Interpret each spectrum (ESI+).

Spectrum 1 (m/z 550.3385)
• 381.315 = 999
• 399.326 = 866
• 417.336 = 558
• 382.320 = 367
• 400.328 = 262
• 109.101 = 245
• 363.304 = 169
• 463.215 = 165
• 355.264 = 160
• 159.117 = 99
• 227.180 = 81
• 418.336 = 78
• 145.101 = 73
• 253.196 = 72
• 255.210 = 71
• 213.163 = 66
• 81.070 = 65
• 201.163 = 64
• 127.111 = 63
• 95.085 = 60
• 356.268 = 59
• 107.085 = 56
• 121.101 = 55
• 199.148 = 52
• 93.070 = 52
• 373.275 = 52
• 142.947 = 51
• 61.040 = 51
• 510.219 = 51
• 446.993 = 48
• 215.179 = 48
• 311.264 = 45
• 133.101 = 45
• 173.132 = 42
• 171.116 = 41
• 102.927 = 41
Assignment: Likely formula C27H48O8S ([M+NH4]+, ion C27H52NO8S+). It comes off at 231 s.

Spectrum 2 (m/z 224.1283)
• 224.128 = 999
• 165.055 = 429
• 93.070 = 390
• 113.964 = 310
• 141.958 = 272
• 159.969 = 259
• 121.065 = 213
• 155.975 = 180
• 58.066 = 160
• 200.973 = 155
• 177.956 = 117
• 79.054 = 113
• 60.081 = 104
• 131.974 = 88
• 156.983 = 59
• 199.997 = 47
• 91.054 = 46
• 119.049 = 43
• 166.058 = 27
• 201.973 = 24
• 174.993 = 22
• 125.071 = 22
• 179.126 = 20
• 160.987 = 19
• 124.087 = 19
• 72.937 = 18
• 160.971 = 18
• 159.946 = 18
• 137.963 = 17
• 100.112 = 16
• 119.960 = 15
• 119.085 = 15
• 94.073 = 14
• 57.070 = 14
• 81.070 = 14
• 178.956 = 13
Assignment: Composition C12H18NO3+; not identified further. It comes off at 242 s.

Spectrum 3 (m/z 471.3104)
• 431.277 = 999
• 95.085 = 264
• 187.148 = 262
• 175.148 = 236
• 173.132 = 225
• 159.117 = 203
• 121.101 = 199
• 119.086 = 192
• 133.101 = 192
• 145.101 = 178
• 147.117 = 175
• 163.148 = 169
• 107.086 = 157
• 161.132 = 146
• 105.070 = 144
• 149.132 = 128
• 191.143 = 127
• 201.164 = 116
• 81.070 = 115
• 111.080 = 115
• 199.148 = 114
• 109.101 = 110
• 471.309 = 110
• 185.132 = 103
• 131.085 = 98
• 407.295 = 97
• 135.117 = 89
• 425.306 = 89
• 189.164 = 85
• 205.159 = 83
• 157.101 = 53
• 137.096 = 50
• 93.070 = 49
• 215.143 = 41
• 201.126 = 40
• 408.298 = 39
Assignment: Likely formula C29H42O5 ([M+H]+, ion C29H43O5+). A better scan would help confirm this. Confidence 0.70. It comes off at 243 s.
Peak assignments: 471.309 precursor | 431.277 C26H39O5+ | 425.306 C28H41O3+ | 407.295 C28H39O2+ | 215.143 C15H19O+ | 205.159 C14H21O+ | 201.164 C15H21+ | 201.126 C14H17O+ | 199.148 C15H19+ | 191.143 C13H19O+ | 189.164 C14H21+ | 187.148 C14H19+ | 185.132 C14H17+ | 175.148 C13H19+ | 173.132 C13H17+ | 163.148 C12H19+ | 161.132 C12H17+ | 159.117 C12H15+ | 157.101 C12H13+ | 149.132 C11H17+ | 147.117 C11H15+ | 145.101 C11H13+ | 137.096 C9H13O+ | 135.117 C10H15+ | 133.101 C10H13+ | 131.085 C10H11+ | 121.101 C9H13+ | 119.086 C9H11+ | 111.080 C7H11O+ | 109.101 C8H13+ | 107.086 C8H11+ | 105.070 C8H9+ | 95.085 C7H11+ | 93.070 C7H9+ | 81.070 C6H9+

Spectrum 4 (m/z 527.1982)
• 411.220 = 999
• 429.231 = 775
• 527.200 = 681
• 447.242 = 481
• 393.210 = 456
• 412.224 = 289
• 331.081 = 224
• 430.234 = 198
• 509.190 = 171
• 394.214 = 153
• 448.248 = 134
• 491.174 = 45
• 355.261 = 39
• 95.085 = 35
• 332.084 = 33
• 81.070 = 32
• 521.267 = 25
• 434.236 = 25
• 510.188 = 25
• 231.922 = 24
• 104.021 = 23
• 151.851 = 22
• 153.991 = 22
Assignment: Neutral losses: H2O to 509.190, SO3 to 447.242. Tentative formulas, best first: C23H35N4O6S2+ 0.09. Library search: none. It comes off at 224 s.

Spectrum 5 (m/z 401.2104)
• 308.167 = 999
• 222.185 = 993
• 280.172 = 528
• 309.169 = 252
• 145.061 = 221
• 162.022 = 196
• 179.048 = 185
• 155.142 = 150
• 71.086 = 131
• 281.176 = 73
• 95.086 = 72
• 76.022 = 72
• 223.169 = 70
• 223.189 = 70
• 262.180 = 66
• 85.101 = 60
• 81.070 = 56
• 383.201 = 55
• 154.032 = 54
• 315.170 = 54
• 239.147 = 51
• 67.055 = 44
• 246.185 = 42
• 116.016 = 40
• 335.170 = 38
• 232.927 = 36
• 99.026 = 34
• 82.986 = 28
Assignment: Likely formula C19H32N2O5S ([M+H]+, ion C19H33N2O5S+). Likely class: Carboxylic acids and derivatives. Confidence 0.80. It comes off at 245 s.
Peak assignments: 383.201 C19H31N2O4S+ | 315.170 C18H23N2O3+ | 308.167 C17H26NO2S+ | 280.172 C16H26NOS+ | 262.180 C16H24NO2+ | 246.185 C16H24NO+ | 239.147 C14H23OS+ | 223.169 C14H23O2+ | 222.185 C14H24NO+ | 162.022 C5H8NO3S+ | 155.142 C10H19O+ | 154.032 C7H8NOS+ | 145.061 C5H9N2O3+ | 95.086 C7H11+ | 85.101 C6H13+ | 81.070 C6H9+ | 76.022 C2H6NS+ | 71.086 C5H11+ | 67.055 C5H7+

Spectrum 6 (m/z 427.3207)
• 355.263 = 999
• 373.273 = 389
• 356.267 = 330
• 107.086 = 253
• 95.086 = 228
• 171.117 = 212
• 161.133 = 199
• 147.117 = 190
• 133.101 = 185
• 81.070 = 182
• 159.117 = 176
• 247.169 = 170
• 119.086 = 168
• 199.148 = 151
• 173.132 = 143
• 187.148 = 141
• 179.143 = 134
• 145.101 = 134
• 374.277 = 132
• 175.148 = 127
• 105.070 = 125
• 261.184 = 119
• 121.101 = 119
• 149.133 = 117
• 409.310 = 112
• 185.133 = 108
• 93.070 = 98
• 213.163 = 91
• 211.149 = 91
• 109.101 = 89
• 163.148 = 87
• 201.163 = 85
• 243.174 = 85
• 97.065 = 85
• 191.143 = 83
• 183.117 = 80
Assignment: Composition C28H43O3+; not identified further. A better scan would help confirm this. Confidence 0.97. It comes off at 247 s.
Peak assignments: 409.310 C28H41O2+ | 373.273 C24H37O3+ | 355.263 C24H35O2+ | 261.184 C17H25O2+ | 247.169 C16H23O2+ | 243.174 C17H23O+ | 213.163 C16H21+ | 211.149 C16H19+ | 201.163 C15H21+ | 199.148 C15H19+ | 191.143 C13H19O+ | 187.148 C14H19+ | 185.133 C14H17+ | 183.117 C14H15+ | 179.143 C12H19O+ | 175.148 C13H19+ | 173.132 C13H17+ | 171.117 C13H15+ | 163.148 C12H19+ | 161.133 C12H17+ | 159.117 C12H15+ | 149.133 C11H17+ | 147.117 C11H15+ | 145.101 C11H13+ | 133.101 C10H13+ | 121.101 C9H13+ | 119.086 C9H11+ | 109.101 C8H13+ | 107.086 C8H11+ | 105.070 C8H9+ | 97.065 C6H9O+ | 95.086 C7H11+ | 93.070 C7H9+ | 81.070 C6H9+

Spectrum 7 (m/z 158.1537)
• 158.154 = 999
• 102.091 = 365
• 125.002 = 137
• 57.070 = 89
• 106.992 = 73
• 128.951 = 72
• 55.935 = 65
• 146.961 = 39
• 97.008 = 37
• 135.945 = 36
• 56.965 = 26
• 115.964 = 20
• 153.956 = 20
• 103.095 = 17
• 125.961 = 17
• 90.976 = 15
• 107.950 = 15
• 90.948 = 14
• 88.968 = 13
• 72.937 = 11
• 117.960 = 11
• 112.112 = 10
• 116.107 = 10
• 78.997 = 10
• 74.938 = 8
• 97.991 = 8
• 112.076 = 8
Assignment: Likely formula C9H19NO ([M+H]+, ion C9H20NO+). Confidence 0.89. It comes off at 240 s.
Possible structures for C9H19NO [M+H]+ (probability): 3-methyl-N-(2-methylpropyl)butanamide, CC(C)CNC(=O)CC(C)C: 6% | N-(2-methylpropyl)pentanamide, CCCCC(=O)NCC(C)C: 6% | N,N-dibutylformamide, CCCCN(C=O)CCCC: 5% | something else: 83%
Peak assignments: 158.154 precursor | 102.091 C5H12NO+ | 57.070 C4H9+

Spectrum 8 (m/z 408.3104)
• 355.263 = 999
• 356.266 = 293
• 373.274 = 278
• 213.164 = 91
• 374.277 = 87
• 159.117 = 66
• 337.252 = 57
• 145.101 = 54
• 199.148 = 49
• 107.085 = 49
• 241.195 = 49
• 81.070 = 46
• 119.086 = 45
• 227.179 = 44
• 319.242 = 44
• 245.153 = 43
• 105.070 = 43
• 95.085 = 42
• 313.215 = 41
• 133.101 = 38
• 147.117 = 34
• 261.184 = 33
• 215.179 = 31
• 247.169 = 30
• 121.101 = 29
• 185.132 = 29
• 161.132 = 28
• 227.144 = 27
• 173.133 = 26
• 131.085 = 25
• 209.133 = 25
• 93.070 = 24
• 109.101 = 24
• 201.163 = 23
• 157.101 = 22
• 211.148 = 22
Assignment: [M+NH4]+ of C24H38O4; a weak lead is 7alpha-hydroxy-3-oxo-5beta-cholan-24-oate, CC(CCC(=O)O)C1CCC2C3C(O)CC4CC(=O)CCC4(C)C3CCC12C or something close to it. Likely class: Steroids and steroid derivatives. Confidence 0.69. It comes off at 224 s.
Possible structures for C24H38O4 [M+NH4]+ (probability): Apocholic acid, CC(CCC(=O)O)C1CCC2=C3CCC4CC(O)CCC4(C)C3CC(O)C21C: 30% | 7alpha-hydroxy-3-oxo-5beta-cholan-24-oate, CC(CCC(=O)O)C1CCC2C3C(O)CC4CC(=O)CCC4(C)C3CCC12C: 12% | something else: 58%
Peak assignments: 373.274 C24H37O3+ | 355.263 C24H35O2+ | 337.252 C24H33O+ | 319.242 C24H31+ | 313.215 C21H29O2+ | 213.164 C16H21+ | 199.148 C15H19+ | 159.117 C12H15+ | 145.101 C11H13+ | 119.086 C9H11+ | 107.085 C8H11+ | 105.070 C8H9+ | 95.085 C7H11+ | 81.070 C6H9+

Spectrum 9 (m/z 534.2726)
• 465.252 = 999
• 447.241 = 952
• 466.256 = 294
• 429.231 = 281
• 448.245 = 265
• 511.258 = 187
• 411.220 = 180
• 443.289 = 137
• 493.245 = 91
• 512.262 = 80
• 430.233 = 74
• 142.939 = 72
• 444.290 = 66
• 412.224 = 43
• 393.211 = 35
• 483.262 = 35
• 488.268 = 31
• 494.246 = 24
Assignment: Tentative formulas, best first: C25H44NO9S+ 0.30. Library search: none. It comes off at 234 s.

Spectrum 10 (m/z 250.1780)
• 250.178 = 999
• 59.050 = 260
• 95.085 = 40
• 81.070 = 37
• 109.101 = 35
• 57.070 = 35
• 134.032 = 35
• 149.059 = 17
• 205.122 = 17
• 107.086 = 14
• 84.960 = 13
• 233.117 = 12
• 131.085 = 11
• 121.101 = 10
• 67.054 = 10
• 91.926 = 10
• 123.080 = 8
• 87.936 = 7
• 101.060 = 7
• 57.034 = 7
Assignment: [M+Na]+ of C13H25NO2; a weak lead is 13-aminotridec-8-enoic acid, NCCCCC=CCCCCCCC(=O)O or something close to it. Likely class: Fatty Acyls. Another ion of the same compound would help confirm this. Confidence 0.61. It comes off at 243 s.
Peak assignments: 250.178 precursor | 131.085 C10H11+ | 109.101 C8H13+ | 107.086 C8H11+ | 95.085 C7H11+ | 81.070 C6H9+ | 59.050 C3H7O+ | 57.070 C4H9+

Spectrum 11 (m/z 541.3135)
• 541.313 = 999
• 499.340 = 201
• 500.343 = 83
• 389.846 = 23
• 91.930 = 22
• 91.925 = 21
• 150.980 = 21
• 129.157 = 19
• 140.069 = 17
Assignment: Best ion formula, uncertain: C30H46NaO7+. Another ion of the same compound would help confirm this. It comes off at 226 s.

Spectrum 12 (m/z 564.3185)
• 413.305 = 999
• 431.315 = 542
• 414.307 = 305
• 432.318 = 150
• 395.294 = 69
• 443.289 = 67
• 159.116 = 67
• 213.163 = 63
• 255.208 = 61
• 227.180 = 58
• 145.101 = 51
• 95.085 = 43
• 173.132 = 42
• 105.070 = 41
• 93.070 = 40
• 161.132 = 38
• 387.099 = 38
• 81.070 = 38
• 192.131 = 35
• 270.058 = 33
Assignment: Likely formula C27H46O9S ([M+NH4]+, ion C27H50NO9S+). It comes off at 231 s.

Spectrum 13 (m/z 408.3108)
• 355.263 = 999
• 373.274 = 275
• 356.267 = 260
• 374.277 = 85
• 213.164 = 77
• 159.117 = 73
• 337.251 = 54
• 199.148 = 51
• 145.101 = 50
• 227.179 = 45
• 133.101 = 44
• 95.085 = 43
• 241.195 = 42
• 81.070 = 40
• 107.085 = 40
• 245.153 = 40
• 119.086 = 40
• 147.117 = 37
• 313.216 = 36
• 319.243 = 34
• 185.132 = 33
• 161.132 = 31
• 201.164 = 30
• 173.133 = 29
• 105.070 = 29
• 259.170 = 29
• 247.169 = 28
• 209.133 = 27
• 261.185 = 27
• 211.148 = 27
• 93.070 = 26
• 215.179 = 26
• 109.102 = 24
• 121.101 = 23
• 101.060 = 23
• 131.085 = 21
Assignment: [M+NH4]+ of C24H38O4; a weak lead is 7alpha-hydroxy-3-oxo-5beta-cholan-24-oate, CC(CCC(=O)O)C1CCC2C3C(O)CC4CC(=O)CCC4(C)C3CCC12C or something close to it. Likely class: Steroids and steroid derivatives. Confidence 0.69. It comes off at 244 s.
Possible structures for C24H38O4 [M+NH4]+ (probability): Apocholic acid, CC(CCC(=O)O)C1CCC2=C3CCC4CC(O)CCC4(C)C3CC(O)C21C: 30% | 7alpha-hydroxy-3-oxo-5beta-cholan-24-oate, CC(CCC(=O)O)C1CCC2C3C(O)CC4CC(=O)CCC4(C)C3CCC12C: 12% | something else: 58%
Peak assignments: 373.274 C24H37O3+ | 355.263 C24H35O2+ | 337.251 C24H33O+ | 213.164 C16H21+ | 199.148 C15H19+ | 159.117 C12H15+ | 145.101 C11H13+ | 133.101 C10H13+ | 107.085 C8H11+ | 95.085 C7H11+ | 81.070 C6H9+

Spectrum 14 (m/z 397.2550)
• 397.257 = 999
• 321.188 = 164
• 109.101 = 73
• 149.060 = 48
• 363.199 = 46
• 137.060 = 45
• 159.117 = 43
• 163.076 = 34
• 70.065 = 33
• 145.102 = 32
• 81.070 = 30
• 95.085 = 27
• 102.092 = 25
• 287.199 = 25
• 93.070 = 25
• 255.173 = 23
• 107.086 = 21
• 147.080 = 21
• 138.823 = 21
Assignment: By mass alone: 159.117 C12H15+, 145.102 C11H13+, 109.101 C8H13+, 107.086 C8H11+, 102.092 C5H12NO+, 95.085 C7H11+, 93.070 C7H9+, 81.070 C6H9+, 70.065 C4H8N+. Possible markers: 70.065 (proline immonium). No formula scored well. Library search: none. It comes off at 226 s.

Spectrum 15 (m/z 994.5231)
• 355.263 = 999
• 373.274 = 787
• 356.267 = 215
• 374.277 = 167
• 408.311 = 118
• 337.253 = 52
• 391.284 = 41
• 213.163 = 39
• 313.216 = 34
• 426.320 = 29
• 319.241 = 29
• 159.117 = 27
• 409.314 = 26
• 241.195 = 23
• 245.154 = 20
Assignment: Best ion formula, uncertain: C48H84NO16S2+. Another ion of the same compound would help confirm this. Confidence 0.89. It comes off at 224 s.
Peak assignments: 408.311 C24H42NO4+ | 391.284 C24H39O4+ | 373.274 C24H37O3+ | 355.263 C24H35O2+ | 337.253 C24H33O+

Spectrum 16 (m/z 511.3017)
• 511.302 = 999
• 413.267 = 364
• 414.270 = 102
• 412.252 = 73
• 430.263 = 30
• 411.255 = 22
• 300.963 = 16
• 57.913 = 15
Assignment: Likely formula C29H44O6 ([M+Na]+, ion C29H44NaO6+). Another ion of the same compound would help confirm this. Confidence 0.86. It comes off at 239 s.
Peak assignments: 511.302 precursor | 411.255 C26H35O4+

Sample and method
Organism or sample type: Mus musculus
Acquired on: Q Exactive
Study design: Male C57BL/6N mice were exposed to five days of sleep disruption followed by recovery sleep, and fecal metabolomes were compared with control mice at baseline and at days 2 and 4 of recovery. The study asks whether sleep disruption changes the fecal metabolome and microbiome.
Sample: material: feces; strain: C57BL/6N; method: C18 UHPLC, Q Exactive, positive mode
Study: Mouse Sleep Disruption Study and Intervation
